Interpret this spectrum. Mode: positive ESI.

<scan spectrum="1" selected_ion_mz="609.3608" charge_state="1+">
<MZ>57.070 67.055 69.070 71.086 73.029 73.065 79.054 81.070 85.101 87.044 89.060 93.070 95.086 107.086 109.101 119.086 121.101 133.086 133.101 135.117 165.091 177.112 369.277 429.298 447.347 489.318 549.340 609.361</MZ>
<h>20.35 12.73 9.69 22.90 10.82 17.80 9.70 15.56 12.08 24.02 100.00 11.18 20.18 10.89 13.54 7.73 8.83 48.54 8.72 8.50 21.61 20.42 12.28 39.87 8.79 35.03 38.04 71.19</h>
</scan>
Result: Mass differences fit C2H4O2 to 549.340, C6H12O6 to 429.298. Small ions: 135.117 C10H15+, 119.086 C9H11+, 109.101 C8H13+, 107.086 C8H11+, 95.086 C7H11+, 93.070 C7H9+, 89.060 C4H9O2+, 87.044 C4H7O2+, 85.101 C6H13+, 81.070 C6H9+, 79.054 C6H7+, 73.065 C4H9O+, 73.029 C3H5O2+, 71.086 C5H11+, 69.070 C5H9+, 67.055 C5H7+, 57.070 C4H9+. Tentative formulas, best first: C33H53O10+ (score 0.29, explains 100%). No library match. Elutes at 444 s.

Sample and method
Organism: Homo sapiens
Acquired on: Q Exactive
Study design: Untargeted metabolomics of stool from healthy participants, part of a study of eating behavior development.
This injection: extract: ethanol-water (9:1); material: stool; clinical group: healthy; method: C18 RP-UHPLC, Q Exactive, positive mode
Data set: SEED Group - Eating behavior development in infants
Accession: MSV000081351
